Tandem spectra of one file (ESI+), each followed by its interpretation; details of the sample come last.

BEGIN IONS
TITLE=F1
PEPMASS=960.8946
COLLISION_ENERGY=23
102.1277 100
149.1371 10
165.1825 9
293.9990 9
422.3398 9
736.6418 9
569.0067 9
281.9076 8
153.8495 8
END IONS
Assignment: Tentative composition C61H118NO6+. Estimated probability 0.74. RT = 17.3 min

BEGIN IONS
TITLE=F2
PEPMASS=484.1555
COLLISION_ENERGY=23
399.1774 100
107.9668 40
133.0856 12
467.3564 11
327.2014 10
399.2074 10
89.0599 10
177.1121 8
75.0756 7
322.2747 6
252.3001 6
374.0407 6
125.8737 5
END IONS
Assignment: No formula scored well. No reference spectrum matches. The spectrum may be mixed. RT = 17.0 min

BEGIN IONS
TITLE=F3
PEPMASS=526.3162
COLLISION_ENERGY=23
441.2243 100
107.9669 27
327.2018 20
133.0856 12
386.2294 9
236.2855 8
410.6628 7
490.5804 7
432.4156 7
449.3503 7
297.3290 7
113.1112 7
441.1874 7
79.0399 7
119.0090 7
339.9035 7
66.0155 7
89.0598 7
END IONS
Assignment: No formula scored well. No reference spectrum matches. RT = 17.6 min

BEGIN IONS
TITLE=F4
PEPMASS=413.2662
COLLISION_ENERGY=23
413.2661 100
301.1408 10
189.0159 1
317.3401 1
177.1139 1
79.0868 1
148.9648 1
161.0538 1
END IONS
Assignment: Main product ions: 301.1408 C16H22NaO4+, 189.0159 C8H6NaO4+. [M+Na]+ of C24H38O4; a weak lead is Dioctyl Phthalate, CCCCCCCCOC(=O)c1ccccc1C(=O)OCCCCCCCC or something close to it. Estimated probability 0.61. RT = 17.4 min.
Chance of each structure for C24H38O4 [M+Na]+: Dioctyl Phthalate, CCCCCCCCOC(=O)c1ccccc1C(=O)OCCCCCCCC, p=0.61; Diisooctyl phthalate, CC(C)CCCCCOC(=O)c1ccccc1C(=O)OCCCCCC(C)C, p=0.13; other, p=0.26

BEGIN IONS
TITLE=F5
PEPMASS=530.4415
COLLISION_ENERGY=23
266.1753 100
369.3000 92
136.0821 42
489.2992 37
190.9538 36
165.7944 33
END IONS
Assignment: Main product ions: 369.3000 C22H41O4+, 266.1753 C15H24NO3+. Tentative composition C30H60NO6+. Estimated probability 0.51. RT = 17.4 min

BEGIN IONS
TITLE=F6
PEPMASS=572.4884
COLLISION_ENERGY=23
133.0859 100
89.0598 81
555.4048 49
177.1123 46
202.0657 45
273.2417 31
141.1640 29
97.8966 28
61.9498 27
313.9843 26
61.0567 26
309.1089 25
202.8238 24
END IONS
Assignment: Tentative composition C33H66NO6+. Estimated probability 0.76. The spectrum may be mixed. RT = 17.3 min

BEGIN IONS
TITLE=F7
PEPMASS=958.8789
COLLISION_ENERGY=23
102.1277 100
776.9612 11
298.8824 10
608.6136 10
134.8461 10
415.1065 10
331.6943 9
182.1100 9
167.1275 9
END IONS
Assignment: Tentative composition C61H116NO6+. Estimated probability 0.74. RT = 17.4 min

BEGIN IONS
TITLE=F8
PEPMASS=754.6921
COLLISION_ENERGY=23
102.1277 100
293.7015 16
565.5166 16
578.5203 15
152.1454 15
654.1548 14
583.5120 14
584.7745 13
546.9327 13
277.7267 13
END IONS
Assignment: Tentative composition C46H92NO6+. RT = 17.4 min

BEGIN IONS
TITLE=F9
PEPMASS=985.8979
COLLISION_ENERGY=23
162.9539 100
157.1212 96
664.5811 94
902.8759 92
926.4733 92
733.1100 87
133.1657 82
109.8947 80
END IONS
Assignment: Tentative composition C63H118NO6+. The selected precursor is its M+1 isotope peak. RT = 17.3 min

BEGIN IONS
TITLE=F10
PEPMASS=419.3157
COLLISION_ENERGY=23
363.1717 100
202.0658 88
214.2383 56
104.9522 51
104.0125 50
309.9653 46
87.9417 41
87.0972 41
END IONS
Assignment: Tentative composition C26H43O4+. This scan alone may not settle the call. Some main peaks are unassigned, so the spectrum may be mixed. RT = 17.3 min

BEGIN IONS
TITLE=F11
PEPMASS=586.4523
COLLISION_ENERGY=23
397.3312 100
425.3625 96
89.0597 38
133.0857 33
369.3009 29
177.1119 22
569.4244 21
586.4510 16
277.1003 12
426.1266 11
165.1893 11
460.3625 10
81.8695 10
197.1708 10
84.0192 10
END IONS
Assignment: Peaks explained: 569.4244 C29H61O10+, 425.3625 C26H49O4+, 177.1119 C8H17O4+, 133.0857 C6H13O3+, 89.0597 C4H9O2+. Tentative composition C29H64NO10+. Estimated probability 0.81. The spectrum may be mixed. RT = 17.0 min

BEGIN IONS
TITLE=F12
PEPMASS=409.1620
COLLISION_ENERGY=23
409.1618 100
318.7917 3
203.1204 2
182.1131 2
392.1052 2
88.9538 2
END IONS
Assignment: Tentative composition C22H26NaO6+. Another ion of the same compound would help confirm this. RT = 17.3 min

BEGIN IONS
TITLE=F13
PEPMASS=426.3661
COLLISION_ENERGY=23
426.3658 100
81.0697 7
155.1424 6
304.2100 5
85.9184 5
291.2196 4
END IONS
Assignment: Tentative composition C26H49O4+. The selected precursor is its M+1 isotope peak. RT = 17.5 min

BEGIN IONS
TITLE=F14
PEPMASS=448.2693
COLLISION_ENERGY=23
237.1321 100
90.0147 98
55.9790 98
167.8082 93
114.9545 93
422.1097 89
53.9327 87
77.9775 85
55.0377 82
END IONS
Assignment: Tentative composition C25H38NO6+. Some main peaks are unassigned, so the spectrum may be mixed. RT = 17.0 min

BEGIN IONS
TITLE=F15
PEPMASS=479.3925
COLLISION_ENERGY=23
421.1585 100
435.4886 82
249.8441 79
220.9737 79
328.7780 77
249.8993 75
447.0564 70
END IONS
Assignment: Tentative composition C29H52NO4+. The selected precursor is its M+1 isotope peak. The spectrum may be mixed. RT = 17.4 min

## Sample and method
Sample origin: Homo sapiens
Mass spectrometer: Thermo Orbitrap Exploris 240
Material: cultured fibroblast cells
Strain: HFF-hTERT fibroblasts
Time: 24 hours post infection
Treatment: mock infection
Sample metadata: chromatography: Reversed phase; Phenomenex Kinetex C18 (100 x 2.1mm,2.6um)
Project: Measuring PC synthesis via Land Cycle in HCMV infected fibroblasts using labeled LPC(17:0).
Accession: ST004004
